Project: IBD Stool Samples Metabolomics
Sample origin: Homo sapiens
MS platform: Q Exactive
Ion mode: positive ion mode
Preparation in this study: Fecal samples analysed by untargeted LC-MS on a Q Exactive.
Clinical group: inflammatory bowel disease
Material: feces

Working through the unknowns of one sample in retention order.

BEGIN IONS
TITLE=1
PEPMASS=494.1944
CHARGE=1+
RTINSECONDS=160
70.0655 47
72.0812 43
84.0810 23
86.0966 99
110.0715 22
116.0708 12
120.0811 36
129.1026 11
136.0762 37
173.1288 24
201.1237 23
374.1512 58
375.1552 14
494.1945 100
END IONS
Low-mass fragments fit 173.1288 C8H17N2O2+, 136.0762 C8H10NO+, 129.1026 C6H13N2O+, 120.0811 C8H10N+, 116.0708 C5H10NO2+, 110.0715 C5H8N3+, 86.0966 C5H12N+, 84.0810 C5H10N+, 72.0812 C4H10N+, 70.0655 C4H8N+. Often a marker: 136.0762 (tyrosine immonium), 120.0811 (phenylalanine immonium), 110.0715 (histidine immonium); isomers are possible. No formula scored well. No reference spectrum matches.

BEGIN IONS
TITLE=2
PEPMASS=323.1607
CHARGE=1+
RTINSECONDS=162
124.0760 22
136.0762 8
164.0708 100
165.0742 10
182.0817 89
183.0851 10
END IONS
Tentative composition C16H23N2O5+. (p = 0.51).
Peak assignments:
124.0760 C7H10NO+ (loss of C9H13NO4)
136.0762 C8H10NO+ (loss of C8H13NO4)
164.0708 C9H10NO2+ (loss of C7H13NO3)
182.0817 C9H12NO3+ (loss of C7H11NO2)

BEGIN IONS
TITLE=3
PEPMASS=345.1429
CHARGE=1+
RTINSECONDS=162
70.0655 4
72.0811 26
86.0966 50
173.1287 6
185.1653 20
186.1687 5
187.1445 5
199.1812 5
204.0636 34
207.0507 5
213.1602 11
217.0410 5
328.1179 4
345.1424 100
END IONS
Tentative composition C16H22N2NaO5+. This ion alone may not settle the call. (p = 0.62).
Peak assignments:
70.0655 C4H8N+
72.0811 C4H10N+
86.0966 C5H12N+
173.1287 C8H17N2O2+ (loss of C8H5NaO3)
187.1445 C9H19N2O2+ (loss of C7H3NaO3)
204.0636 C9H11NNaO3+ (loss of C7H11NO2)
207.0507 C8H10NNaO4+•
345.1424 precursor

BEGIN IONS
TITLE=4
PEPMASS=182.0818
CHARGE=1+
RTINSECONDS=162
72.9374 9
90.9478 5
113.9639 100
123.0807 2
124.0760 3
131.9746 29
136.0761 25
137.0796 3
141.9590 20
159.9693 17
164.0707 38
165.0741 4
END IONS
Tentative composition C9H12NO3+. Some main peaks are unassigned, so the spectrum may be mixed.

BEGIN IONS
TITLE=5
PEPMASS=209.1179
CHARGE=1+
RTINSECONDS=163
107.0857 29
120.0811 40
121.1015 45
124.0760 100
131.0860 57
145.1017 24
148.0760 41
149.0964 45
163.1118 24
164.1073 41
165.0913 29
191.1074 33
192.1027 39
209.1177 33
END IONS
Losses from the precursor: H2O to 191.1074, CH2O2 to 163.1118, C2H4O2 to 149.0964, CH2O2 + H2O to 145.1017. Low-mass fragments fit 164.1073 C10H14NO+, 163.1118 C11H15O+, 149.0964 C10H13O+, 145.1017 C11H13+, 131.0860 C10H11+, 121.1015 C9H13+, 107.0857 C8H11+. No formula scored well. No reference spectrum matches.

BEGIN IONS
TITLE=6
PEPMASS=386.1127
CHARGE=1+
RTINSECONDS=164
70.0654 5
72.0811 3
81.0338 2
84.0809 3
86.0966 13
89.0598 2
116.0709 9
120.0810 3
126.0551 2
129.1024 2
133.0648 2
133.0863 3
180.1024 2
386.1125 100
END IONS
Low-mass fragments fit 133.0863 C6H13O3+, 129.1024 C6H13N2O+, 126.0551 C6H8NO2+, 120.0810 C8H10N+, 116.0709 C5H10NO2+, 89.0598 C4H9O2+, 86.0966 C5H12N+, 84.0809 C5H10N+, 81.0338 C5H5O+, 72.0811 C4H10N+, 70.0654 C4H8N+. Often a marker: 133.0863 (polyethylene glycol unit), 120.0810 (phenylalanine immonium), 89.0598 (polyethylene glycol unit); isomers are possible. Candidate ion formulas, none certain: C14H20N5O6S+ (score 0.10, explains 89%). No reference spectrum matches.

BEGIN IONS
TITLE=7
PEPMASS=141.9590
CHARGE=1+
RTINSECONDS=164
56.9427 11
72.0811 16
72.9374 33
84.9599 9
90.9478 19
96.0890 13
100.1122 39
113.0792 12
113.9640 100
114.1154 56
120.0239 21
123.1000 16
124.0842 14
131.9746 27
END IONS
Likely inorganic or metal-containing ion. (p = 0.80)

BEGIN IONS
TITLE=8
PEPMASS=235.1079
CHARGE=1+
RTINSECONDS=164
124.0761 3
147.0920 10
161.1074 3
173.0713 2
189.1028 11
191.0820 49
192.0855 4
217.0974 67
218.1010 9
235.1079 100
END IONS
[M+H]+ of C12H14N2O3; best candidate, uncertain: 4-(2-hydroxyethyl)-6,7-dimethyl-1H-quinoxaline-2,3-dione, Cc1cc2[nH]c(=O)c(=O)n(CCO)c2cc1C. (p = 0.56).
Candidates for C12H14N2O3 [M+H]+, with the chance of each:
4-(2-hydroxyethyl)-6,7-dimethyl-1H-quinoxaline-2,3-dione, Cc1cc2[nH]c(=O)c(=O)n(CCO)c2cc1C, p=0.56
other, p=0.44
Peak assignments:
124.0761 C7H10NO+ (loss of C5H5NO2)
147.0920 C9H11N2+ (loss of C3H4O3)
161.1074 C10H13N2+ (loss of C2H2O3)
189.1028 C11H13N2O+ (loss of CH2O2)
191.0820 C10H11N2O2+ (loss of C2H4O)
217.0974 C12H13N2O2+ (loss of H2O)
235.1079 precursor

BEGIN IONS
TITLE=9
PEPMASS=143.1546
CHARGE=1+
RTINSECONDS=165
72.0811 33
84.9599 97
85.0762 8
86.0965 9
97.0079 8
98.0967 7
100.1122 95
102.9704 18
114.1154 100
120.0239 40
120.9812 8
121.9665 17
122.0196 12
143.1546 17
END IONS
Ion C8H19N2+, likely [M+H]+ of C8H18N2; structure open. (p = 0.73).
Peak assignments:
72.0811 C4H10N+ (loss of C4H9N)
85.0762 C4H9N2+ (loss of C4H10)
86.0965 C5H12N+ (loss of C3H7N)
98.0967 C6H12N+ (loss of C2H7N)
100.1122 C6H14N+ (loss of C2H5N)
143.1546 precursor

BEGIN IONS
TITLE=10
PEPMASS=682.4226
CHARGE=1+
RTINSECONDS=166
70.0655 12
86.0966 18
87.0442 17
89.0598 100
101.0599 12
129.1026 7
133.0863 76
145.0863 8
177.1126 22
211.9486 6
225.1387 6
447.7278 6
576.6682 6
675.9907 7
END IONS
Ion C29H64NO16+, likely [M+NH4]+ of C29H60O16; structure open. (p = 0.75).
Candidates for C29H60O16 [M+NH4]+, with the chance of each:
OCCOCCOCCOCCOCCOCCOCCOCC(O)COCCOCCOCCOCCOCCOCCO (in silico), p=0.09
COC(O)COCCOCCOCCOCCOCCOCCOCCOCCOCCOCCOCCOCCOCCO, p=0.05
OCCOCCOCCOCCOCCOCCOCC(O)CC(O)COCCOCCOCCOCCOCCOCCO (in silico), p=0.03
other, p=0.83
Peak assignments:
87.0442 C4H7O2+
89.0598 C4H9O2+
101.0599 C5H9O2+
133.0863 C6H13O3+
145.0863 C7H13O3+
177.1126 C8H17O4+

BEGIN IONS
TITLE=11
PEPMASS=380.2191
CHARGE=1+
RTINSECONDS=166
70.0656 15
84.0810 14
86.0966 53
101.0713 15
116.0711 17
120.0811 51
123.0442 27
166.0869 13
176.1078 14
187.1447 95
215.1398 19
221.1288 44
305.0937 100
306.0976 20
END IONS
Ion C19H30N3O5+, likely [M+H]+ of C19H29N3O5; structure open. This scan alone may not settle the call. (p = 0.72).
Peak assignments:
70.0656 C4H8N+
84.0810 C5H10N+
86.0966 C5H12N+
101.0713 C4H9N2O+
116.0711 C5H10NO2+
120.0811 C8H10N+
123.0442 C7H7O2+
166.0869 C9H12NO2+
176.1078 C11H14NO+
187.1447 C9H19N2O2+ (loss of C10H11NO3)
215.1398 C10H19N2O3+ (loss of C9H11NO2)
221.1288 C12H17N2O2+ (loss of C7H13NO3)

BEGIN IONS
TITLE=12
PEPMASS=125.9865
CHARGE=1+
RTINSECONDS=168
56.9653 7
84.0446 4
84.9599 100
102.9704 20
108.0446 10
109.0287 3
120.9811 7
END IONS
Reads as calcium adduct ion (CaC3H4NO2+). (p = 0.65)

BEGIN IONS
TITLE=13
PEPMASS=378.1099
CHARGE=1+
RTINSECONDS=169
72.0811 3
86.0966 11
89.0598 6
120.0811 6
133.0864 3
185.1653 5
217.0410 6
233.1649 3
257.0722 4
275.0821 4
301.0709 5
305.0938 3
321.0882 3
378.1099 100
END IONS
Tentative composition C15H21N3NaO5S+. (p = 0.55).
Candidates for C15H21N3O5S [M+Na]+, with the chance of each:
CSCCC(CO)NC(=O)CC1NC(=O)N(Cc2ccco2)C1=O, p=0.14
other, p=0.86
Peak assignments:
72.0811 C4H10N+
86.0966 C5H12N+
89.0598 C4H9O2+
120.0811 C8H10N+
133.0864 C6H13O3+
217.0410 C9H10N2NaOS+ (loss of C6H11NO4)
233.1649 C14H21N2O+ (loss of CNNaO4S)
257.0722 C12H14N2NaOS+ (loss of C3H7NO4)
275.0821 C12H16N2NaO2S+ (loss of C3H5NO3)
305.0938 C13H18N2NaO3S+ (loss of C2H3NO2)
321.0882 C13H18N2NaO4S+ (loss of C2H3NO)
378.1099 precursor

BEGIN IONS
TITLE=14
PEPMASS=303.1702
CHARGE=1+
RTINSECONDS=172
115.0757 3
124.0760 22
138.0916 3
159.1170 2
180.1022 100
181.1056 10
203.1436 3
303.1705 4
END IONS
Tentative composition C17H23N2O3+. (p = 0.53).
Peak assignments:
124.0760 C7H10NO+ (loss of C10H13NO2)
180.1022 C10H14NO2+ (loss of C7H9NO)
303.1705 precursor

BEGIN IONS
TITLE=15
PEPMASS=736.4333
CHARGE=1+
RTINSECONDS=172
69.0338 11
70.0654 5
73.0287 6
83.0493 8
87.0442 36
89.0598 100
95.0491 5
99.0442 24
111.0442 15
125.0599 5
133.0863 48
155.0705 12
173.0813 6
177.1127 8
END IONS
Ion C32H66NO17+, likely [M+NH4]+ of C32H62O17; structure open. (p = 0.87).
Candidates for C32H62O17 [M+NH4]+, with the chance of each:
OCCOCCOCCOCCOCCOCCOCCOC1COC2C(OCCOCCOCCOCCOCCOCCO)COC12 (in silico), p=0.12
other, p=0.88
Peak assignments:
69.0338 C4H5O+
73.0287 C3H5O2+
83.0493 C5H7O+
87.0442 C4H7O2+
89.0598 C4H9O2+
95.0491 C6H7O+
99.0442 C5H7O2+
111.0442 C6H7O2+
125.0599 C7H9O2+
133.0863 C6H13O3+
155.0705 C8H11O3+
173.0813 C8H13O4+
177.1127 C8H17O4+

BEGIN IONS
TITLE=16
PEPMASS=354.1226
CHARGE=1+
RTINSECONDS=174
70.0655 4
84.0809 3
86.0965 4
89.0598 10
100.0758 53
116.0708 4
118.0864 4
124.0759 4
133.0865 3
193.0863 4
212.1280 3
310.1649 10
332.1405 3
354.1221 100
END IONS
Low-mass fragments fit 133.0865 C6H13O3+, 124.0759 C7H10NO+, 118.0864 C5H12NO2+, 116.0708 C5H10NO2+, 100.0758 C5H10NO+, 89.0598 C4H9O2+, 86.0965 C5H12N+, 84.0809 C5H10N+, 70.0655 C4H8N+. Often a marker: 89.0598 (polyethylene glycol unit); isomers are possible. Candidate ion formulas, none certain: C13H24NO8S+ (score 0.10, explains 85%). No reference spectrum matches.

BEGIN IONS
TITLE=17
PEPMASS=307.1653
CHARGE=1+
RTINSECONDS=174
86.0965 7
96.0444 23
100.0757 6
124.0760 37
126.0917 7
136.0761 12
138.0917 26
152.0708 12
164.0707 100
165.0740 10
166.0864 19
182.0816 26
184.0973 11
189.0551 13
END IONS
The ion is C16H23N2O4+. This scan alone may not settle the call. (p = 0.94).
Peak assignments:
86.0965 C5H12N+
96.0444 C5H6NO+
100.0757 C5H10NO+
124.0760 C7H10NO+ (loss of C9H13NO3)
126.0917 C7H12NO+ (loss of C9H11NO3)
136.0761 C8H10NO+ (loss of C8H13NO3)
138.0917 C8H12NO+ (loss of C8H11NO3)
152.0708 C8H10NO2+ (loss of C8H13NO2)
164.0707 C9H10NO2+ (loss of C7H13NO2)
166.0864 C9H12NO2+ (loss of C7H11NO2)
182.0816 C9H12NO3+ (loss of C7H11NO)
184.0973 C9H14NO3+ (loss of C7H9NO)
189.0551 C11H9O3+ (loss of C5H14N2O)

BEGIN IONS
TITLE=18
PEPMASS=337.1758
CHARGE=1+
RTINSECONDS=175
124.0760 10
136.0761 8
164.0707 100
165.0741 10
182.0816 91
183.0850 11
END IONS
Ion C17H25N2O5+, likely [M+H]+ of C17H24N2O5; structure open. This scan alone may not settle the call. (p = 0.75).
Peak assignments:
124.0760 C7H10NO+
136.0761 C8H10NO+
164.0707 C9H10NO2+ (loss of C8H15NO3)
182.0816 C9H12NO3+ (loss of C8H13NO2)

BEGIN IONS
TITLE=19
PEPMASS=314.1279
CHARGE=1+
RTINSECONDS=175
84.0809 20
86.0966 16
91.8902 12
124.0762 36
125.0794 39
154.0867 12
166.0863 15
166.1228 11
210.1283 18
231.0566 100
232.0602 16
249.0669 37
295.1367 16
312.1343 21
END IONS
Low-mass fragments fit 166.1228 C10H16NO+, 154.0867 C8H12NO2+, 124.0762 C7H10NO+, 86.0966 C5H12N+, 84.0809 C5H10N+. Often a marker: 86.0966 (leucine or isoleucine immonium), 84.0809 (lysine or pipecolate immonium); isomers are possible. No formula scored well. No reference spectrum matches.

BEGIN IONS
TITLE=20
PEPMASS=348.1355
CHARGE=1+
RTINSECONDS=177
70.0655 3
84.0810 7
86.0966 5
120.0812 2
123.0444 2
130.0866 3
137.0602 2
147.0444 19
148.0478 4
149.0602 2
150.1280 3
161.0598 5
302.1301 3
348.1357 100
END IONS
Losses from the precursor: CH2O2 to 302.1301. Low-mass fragments fit 150.1280 C10H16N+, 137.0602 C8H9O2+, 130.0866 C6H12NO2+, 123.0444 C7H7O2+, 120.0812 C8H10N+, 86.0966 C5H12N+, 84.0810 C5H10N+, 70.0655 C4H8N+. Often a marker: 86.0966 (leucine or isoleucine immonium), 84.0810 (lysine or pipecolate immonium); isomers are possible. Candidate ion formulas, none certain: C20H18N3O3+ (score 0.24, explains 83%); C17H19FN3O4+ (score 0.09, explains 89%). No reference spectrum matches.

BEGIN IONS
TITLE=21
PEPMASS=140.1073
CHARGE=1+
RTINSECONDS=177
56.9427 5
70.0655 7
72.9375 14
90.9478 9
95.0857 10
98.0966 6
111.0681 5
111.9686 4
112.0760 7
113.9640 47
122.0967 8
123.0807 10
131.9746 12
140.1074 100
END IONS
Tentative composition C8H14NO+.

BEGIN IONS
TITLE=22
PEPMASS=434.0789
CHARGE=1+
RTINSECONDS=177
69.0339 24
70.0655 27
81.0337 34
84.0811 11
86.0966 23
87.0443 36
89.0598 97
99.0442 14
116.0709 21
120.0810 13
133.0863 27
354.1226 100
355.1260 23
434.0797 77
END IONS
Losses from the precursor: SO3 to 354.1226. Candidate ion formulas, none certain: C13H24NO11S2+ (score 0.81, explains 95%). Assuming C13H24NO11S2+: peaks explained: 354.1226 C13H24NO8S+, 133.0863 C6H13O3+, 120.0810 C8H10N+, 116.0709 C5H10NO2+, 99.0442 C5H7O2+, 89.0598 C4H9O2+, 87.0443 C4H7O2+, 86.0966 C5H12N+, 84.0811 C5H10N+, 81.0337 C5H5O+, 70.0655 C4H8N+, 69.0339 C4H5O+. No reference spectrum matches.

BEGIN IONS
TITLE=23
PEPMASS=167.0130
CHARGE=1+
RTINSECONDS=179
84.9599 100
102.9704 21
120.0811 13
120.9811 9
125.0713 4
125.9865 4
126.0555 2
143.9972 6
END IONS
Reads as calcium adduct ion (CaC5H7N2O2+). (p = 0.86)

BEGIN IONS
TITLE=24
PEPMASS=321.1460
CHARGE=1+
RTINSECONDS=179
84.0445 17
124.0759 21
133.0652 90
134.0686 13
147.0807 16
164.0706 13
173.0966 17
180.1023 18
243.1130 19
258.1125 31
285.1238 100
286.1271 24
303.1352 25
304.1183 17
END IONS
Tentative composition C16H21N2O5+. This scan alone may not settle the call. (p = 0.65).
Peak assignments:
84.0445 C4H6NO+
124.0759 C7H10NO+ (loss of C9H11NO4)
133.0652 C9H9O+ (loss of C7H12N2O4)
147.0807 C10H11O+ (loss of C6H10N2O4)
164.0706 C9H10NO2+ (loss of C7H11NO3)
173.0966 C12H13O+ (loss of C4H8N2O4)
180.1023 C10H14NO2+ (loss of C6H7NO3)
243.1130 C14H15N2O2+ (loss of C2H6O3)
258.1125 C15H16NO3+ (loss of CH5NO2)
285.1238 C16H17N2O3+ (loss of 2 H2O)
303.1352 C16H19N2O4+ (loss of H2O)
304.1183 C16H18NO5+ (loss of NH3)

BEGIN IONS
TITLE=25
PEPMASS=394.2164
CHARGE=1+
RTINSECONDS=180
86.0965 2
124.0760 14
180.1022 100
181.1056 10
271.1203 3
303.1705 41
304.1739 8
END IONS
Candidate ion formulas, none certain: C20H32N3O3S+ (score 0.73, explains 85%). Top candidate: [M+H]+ of C20H31N3O3S. Assuming C20H32N3O3S+: fragment formulas: 303.1705 C17H23N2O3+, 180.1022 C10H14NO2+, 124.0760 C7H10NO+. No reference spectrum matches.

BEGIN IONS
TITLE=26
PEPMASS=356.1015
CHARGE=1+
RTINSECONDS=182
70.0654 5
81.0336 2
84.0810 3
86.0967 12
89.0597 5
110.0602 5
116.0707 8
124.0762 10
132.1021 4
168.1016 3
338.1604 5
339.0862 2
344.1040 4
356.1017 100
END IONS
Low-mass fragments fit 132.1021 C6H14NO2+, 124.0762 C7H10NO+, 116.0707 C5H10NO2+, 110.0602 C6H8NO+, 89.0597 C4H9O2+, 86.0967 C5H12N+, 84.0810 C5H10N+, 81.0336 C5H5O+, 70.0654 C4H8N+. Often a marker: 89.0597 (polyethylene glycol unit), 86.0967 (leucine or isoleucine immonium), 84.0810 (lysine or pipecolate immonium); isomers are possible. Candidate ion formulas, none certain: C12H22NO9S+ (score 0.35, explains 70%). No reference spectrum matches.

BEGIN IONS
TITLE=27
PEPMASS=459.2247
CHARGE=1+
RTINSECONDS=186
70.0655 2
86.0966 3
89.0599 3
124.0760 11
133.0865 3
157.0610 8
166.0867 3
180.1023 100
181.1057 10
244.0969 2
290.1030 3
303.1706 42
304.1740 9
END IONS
Low-mass fragments fit 157.0610 C6H9N2O3+, 124.0760 C7H10NO+. Candidate ion formulas, none certain: C23H31N4O6+ (score 0.18, explains 95%). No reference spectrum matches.

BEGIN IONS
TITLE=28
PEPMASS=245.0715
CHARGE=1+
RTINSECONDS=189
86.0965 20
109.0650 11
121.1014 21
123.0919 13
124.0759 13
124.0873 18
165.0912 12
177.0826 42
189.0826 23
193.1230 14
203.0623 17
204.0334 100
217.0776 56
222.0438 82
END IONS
Losses from the precursor: CO to 217.0776. Low-mass fragments fit 124.0873 C6H10N3+, 124.0759 C7H10NO+, 123.0919 C7H11N2+, 86.0965 C5H12N+. Often a marker: 86.0965 (leucine or isoleucine immonium); isomers are possible. No formula scored well. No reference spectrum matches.

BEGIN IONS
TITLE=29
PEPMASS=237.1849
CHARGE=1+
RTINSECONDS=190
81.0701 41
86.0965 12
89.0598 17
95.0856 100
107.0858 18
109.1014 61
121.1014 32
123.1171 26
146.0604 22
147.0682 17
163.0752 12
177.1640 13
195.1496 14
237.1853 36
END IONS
Losses from the precursor: C2H4O2 to 177.1640. Low-mass fragments fit 123.1171 C9H15+, 121.1014 C9H13+, 109.1014 C8H13+, 107.0858 C8H11+, 95.0856 C7H11+, 89.0598 C4H9O2+, 86.0965 C5H12N+, 81.0701 C6H9+. Often a marker: 89.0598 (polyethylene glycol unit); isomers are possible. No formula scored well. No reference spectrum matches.
